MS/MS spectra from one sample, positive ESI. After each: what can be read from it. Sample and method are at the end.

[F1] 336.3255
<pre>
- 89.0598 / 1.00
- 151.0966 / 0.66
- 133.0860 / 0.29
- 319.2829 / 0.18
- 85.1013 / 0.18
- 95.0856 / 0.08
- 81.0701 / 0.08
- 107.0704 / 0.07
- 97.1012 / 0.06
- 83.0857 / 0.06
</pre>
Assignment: Tentative composition C22H42NO+. May be an in-source fragment. Some main peaks are unassigned, so the spectrum may be mixed. RT 11.0 min.

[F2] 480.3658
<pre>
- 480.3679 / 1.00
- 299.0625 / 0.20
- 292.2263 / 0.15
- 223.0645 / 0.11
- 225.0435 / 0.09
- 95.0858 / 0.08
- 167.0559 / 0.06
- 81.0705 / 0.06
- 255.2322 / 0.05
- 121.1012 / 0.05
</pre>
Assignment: The ion is C26H51NNaO5+. Another ion of the same compound would help confirm this. RT 11.0 min.

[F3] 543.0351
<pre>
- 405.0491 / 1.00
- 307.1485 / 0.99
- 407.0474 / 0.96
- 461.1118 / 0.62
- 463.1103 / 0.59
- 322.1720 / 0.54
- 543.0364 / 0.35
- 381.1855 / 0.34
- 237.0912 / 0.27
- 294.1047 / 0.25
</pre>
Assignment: Tentative composition C27H27Br2O2+. What was isolated is the M+2 isotope of that ion. RT 11.0 min.

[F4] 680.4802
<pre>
- 495.2662 / 1.00 [C30H40O4P+]
- 607.3918 / 0.58 [C38H56O4P+ (C4H11N lost)]
- 439.2039 / 0.56 [C26H32O4P+]
- 551.3288 / 0.54 [C34H48O4P+]
- 663.4534 / 0.32 [C42H64O4P+ (NH3 lost)]
- 383.1413 / 0.32 [C22H24O4P+]
- 327.0787 / 0.15 [C18H16O4P+]
</pre>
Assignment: [M+NH4]+ of C42H63O4P, probably Tris(2,4-di-tert-butylphenyl)phosphate, CC(C)(C)c1ccc(OP(=O)(Oc2ccc(C(C)(C)C)cc2C(C)(C)C)Oc2ccc(C(C)(C)C)cc2C(C)(C)C)c(C(C)(C)C)c1. RT 11.0 min.
Possible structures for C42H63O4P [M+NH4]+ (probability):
Tris(2,4-di-tert-butylphenyl)phosphate, CC(C)(C)c1ccc(OP(=O)(Oc2ccc(C(C)(C)C)cc2C(C)(C)C)Oc2ccc(C(C)(C)C)cc2C(C)(C)C)c(C(C)(C)C)c1: 0.84
other: 0.16

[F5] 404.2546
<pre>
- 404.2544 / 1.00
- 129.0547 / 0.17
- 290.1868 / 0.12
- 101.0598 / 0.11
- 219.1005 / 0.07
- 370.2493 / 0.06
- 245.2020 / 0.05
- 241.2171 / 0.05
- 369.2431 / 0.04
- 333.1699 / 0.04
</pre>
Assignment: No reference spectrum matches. Candidate ion formulas, none certain: C22H34N3O4+ (84% of fragment height). Fragments with one fitting formula: 129.0547 C6H9O3+, 101.0598 C5H9O2+. RT 11.0 min.

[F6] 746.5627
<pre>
- 89.0598 / 1.00 [C4H9O2+]
- 133.0861 / 0.53 [C6H13O3+]
- 85.1013 / 0.19 [C6H13+]
- 177.1123 / 0.13 [C8H17O4+]
- 87.0442 / 0.12 [C4H7O2+]
- 117.0912 / 0.10 [C6H13O2+]
- 111.1169 / 0.04
- 97.1013 / 0.04
- 315.2906 / 0.03
- 83.0859 / 0.03
</pre>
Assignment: Tentatively CCCCCCCCCCCCCOCCOCCOCCOCCOCCOCCOCCOCCOCCOCCOCCOCCO or a related isomer (C37H76O13, [M+NH4]+). RT 11.0 min.
Possible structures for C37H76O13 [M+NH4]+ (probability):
CCCCCCCCCCCCCOCCOCCOCCOCCOCCOCCOCCOCCOCCOCCOCCOCCO: 0.37
CC(C)CCCCCCCCCCOCCOCCOCCOCCOCCOCCOCCOCCOCCOCCOCCOCCO: 0.04
other: 0.59

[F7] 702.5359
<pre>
- 89.0598 / 1.00 [C4H9O2+]
- 133.0860 / 0.50 [C6H13O3+]
- 85.1014 / 0.15 [C6H13+]
- 177.1121 / 0.15 [C8H17O4+]
- 87.0443 / 0.10 [C4H7O2+]
- 117.0912 / 0.07 [C6H13O2+]
- 97.1013 / 0.05 [C7H13+]
- 83.0858 / 0.04
- 271.2633 / 0.04
- 685.5060 / 0.03
</pre>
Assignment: Ion C35H76NO12+, likely [M+NH4]+ of C35H72O12; structure open. RT 11.1 min.
Possible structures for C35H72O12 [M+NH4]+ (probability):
CCCCCCCCCCCCCOCCOCCOCCOCCOCCOCCOCCOCCOCCOCCOCCO: 0.47
CC(C)CCCCCCCCCCOCCOCCOCCOCCOCCOCCOCCOCCOCCOCCOCCO: 0.04
other: 0.49

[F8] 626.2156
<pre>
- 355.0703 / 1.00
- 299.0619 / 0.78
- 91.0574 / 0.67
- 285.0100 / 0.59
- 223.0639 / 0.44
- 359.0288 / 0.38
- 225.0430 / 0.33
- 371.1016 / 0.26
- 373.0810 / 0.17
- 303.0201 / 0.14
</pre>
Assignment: Likely siloxane background ion. RT 11.1 min.

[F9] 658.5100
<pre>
- 89.0598 / 1.00 [C4H9O2+]
- 133.0861 / 0.56 [C6H13O3+]
- 85.1014 / 0.17 [C6H13+]
- 177.1121 / 0.14 [C8H17O4+]
- 117.0911 / 0.08 [C6H13O2+]
- 87.0441 / 0.08 [C4H7O2+]
- 271.2639 / 0.07 [C17H35O2+]
- 641.4860 / 0.04
- 83.0858 / 0.04
- 97.1014 / 0.04
</pre>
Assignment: Tentatively C13-Alcohol-10-ethoxylate, CCCCCCCCCCCCCOCCOCCOCCOCCOCCOCCOCCOCCOCCOCCO or a related isomer (C33H68O11, [M+NH4]+). RT 11.1 min.
Possible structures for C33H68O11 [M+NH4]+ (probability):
C13-Alcohol-10-ethoxylate, CCCCCCCCCCCCCOCCOCCOCCOCCOCCOCCOCCOCCOCCOCCO: 0.41
CC(C)CCCCCCCCCCOCCOCCOCCOCCOCCOCCOCCOCCOCCOCCO: 0.05
other: 0.54

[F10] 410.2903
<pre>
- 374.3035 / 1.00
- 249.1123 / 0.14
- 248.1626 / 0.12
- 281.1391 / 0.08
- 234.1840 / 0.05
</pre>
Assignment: Tentative composition C23H40NO5+. Another ion of the same compound would help confirm this. Some main peaks are unassigned, so the spectrum may be mixed. RT 11.1 min.

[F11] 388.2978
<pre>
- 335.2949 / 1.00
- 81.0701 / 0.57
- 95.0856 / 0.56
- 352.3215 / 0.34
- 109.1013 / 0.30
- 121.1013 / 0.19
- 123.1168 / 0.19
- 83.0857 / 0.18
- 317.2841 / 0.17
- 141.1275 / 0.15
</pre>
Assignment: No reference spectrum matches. Candidate ion formulas, none certain: C21H43NO3P+ (93% of fragment height). Losses from the precursor: HCl to 352.3215. Fragments with one fitting formula: 141.1275 C9H17O+, 123.1168 C9H15+, 121.1013 C9H13+, 109.1013 C8H13+, 95.0856 C7H11+, 83.0857 C6H11+, 81.0701 C6H9+. RT 11.1 min.

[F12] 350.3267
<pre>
- 151.0967 / 1.00 [C6H15O4+]
- 89.0598 / 0.92
- 85.1014 / 0.22 [C6H13+]
- 133.0860 / 0.15
- 117.0912 / 0.09 [C6H13O2+]
- 107.0704 / 0.07 [C4H11O3+]
- 333.2996 / 0.05 [C19H41O4+ (NH3 lost)]
- 193.1437 / 0.03
- 130.0865 / 0.03
</pre>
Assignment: Tentatively 2-[2-(2-tridecoxyethoxy)ethoxy]ethanol, CCCCCCCCCCCCCOCCOCCOCCO or a related isomer (C19H40O4, [M+NH4]+). Likely class: Organooxygen compounds. RT 11.1 min.
Possible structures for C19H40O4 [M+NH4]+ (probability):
2-[2-(2-tridecoxyethoxy)ethoxy]ethanol, CCCCCCCCCCCCCOCCOCCOCCO: 0.55
2-[2-[2-(11-methyldodecoxy)ethoxy]ethoxy]ethanol, CC(C)CCCCCCCCCCOCCOCCOCCO: 0.07
other: 0.38

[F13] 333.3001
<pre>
- 85.1014 / 1.00 [C6H13+]
- 117.0911 / 0.24 [C6H13O2+]
- 89.0598 / 0.16
- 91.0544 / 0.11 [C7H7+]
- 99.1170 / 0.08 [C7H15+]
- 151.0968 / 0.07 [C6H15O4+]
- 241.2727 / 0.07
- 83.0858 / 0.05 [C6H11+]
- 97.1013 / 0.05 [C7H13+]
- 141.1637 / 0.04
</pre>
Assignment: Tentatively 2-[2-(2-tridecoxyethoxy)ethoxy]ethanol, CCCCCCCCCCCCCOCCOCCOCCO or a related isomer (C19H40O4, [M+H]+). Likely class: Organooxygen compounds. RT 11.1 min.
Possible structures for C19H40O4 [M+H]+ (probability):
1-[1-(1-decoxypropan-2-yloxy)propan-2-yloxy]propan-2-ol, CCCCCCCCCCOCC(C)OCC(C)OCC(C)O: 0.26
2-[2-(2-tridecoxyethoxy)ethoxy]ethanol, CCCCCCCCCCCCCOCCOCCOCCO: 0.11
CC(CO)OCC(C)OCC(C)OC(C)(C)C(C)CC(C)(C)C: 0.03
other: 0.60

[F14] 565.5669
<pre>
- 310.3109 / 1.00 [C20H40NO+]
- 282.2795 / 0.97 [C18H36NO+]
- 281.2957 / 0.31 [C18H37N2+]
- 309.3267 / 0.28 [C20H41N2+]
- 89.0598 / 0.24
- 299.3064 / 0.21 [C18H39N2O+]
- 327.3373 / 0.19 [C20H43N2O+]
- 133.0861 / 0.14
- 565.5637 / 0.10 [precursor]
- 177.1119 / 0.05
</pre>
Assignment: Likely N-[2-(hexadecanoylamino)ethyl]octadecanamide, CCCCCCCCCCCCCCCCCC(=O)NCCNC(=O)CCCCCCCCCCCCCCC or a close isomer (C36H72N2O2, [M+H]+). RT 11.1 min.
Possible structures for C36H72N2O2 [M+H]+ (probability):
N-[2-(hexadecanoylamino)ethyl]octadecanamide, CCCCCCCCCCCCCCCCCC(=O)NCCNC(=O)CCCCCCCCCCCCCCC: 0.72
other: 0.28

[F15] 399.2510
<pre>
- 199.0732 / 1.00 [C6H16O5P+]
- 83.0857 / 0.41 [C6H11+]
- 101.0962 / 0.35 [C6H13O+ from *CCOCCCC]
- 299.1627 / 0.34 [C12H28O6P+ from *OP(=O)(OCCOCCCC)OCCOCCCC]
- 143.0106 / 0.22 [C2H8O5P+]
- 109.1016 / 0.18 [C8H13+]
- 98.9842 / 0.16 [H4O4P+]
- 95.0859 / 0.14 [C7H11+]
- 364.3298 / 0.12
- 349.3109 / 0.10
</pre>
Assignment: [M+H]+ of C18H39O7P, probably Tri(butoxyethyl)phosphate, CCCCOCCOP(=O)(OCCOCCCC)OCCOCCCC. RT 11.1 min.
Possible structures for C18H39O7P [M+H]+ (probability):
Tri(butoxyethyl)phosphate, CCCCOCCOP(=O)(OCCOCCCC)OCCOCCCC: 0.88
other: 0.12

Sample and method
Source given for the study: environmental samples
Mass spectrometer: Q Exactive
This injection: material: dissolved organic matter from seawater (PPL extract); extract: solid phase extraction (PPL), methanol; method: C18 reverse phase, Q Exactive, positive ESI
Dataset: Lab ETNP 2017 and 2018
Accession: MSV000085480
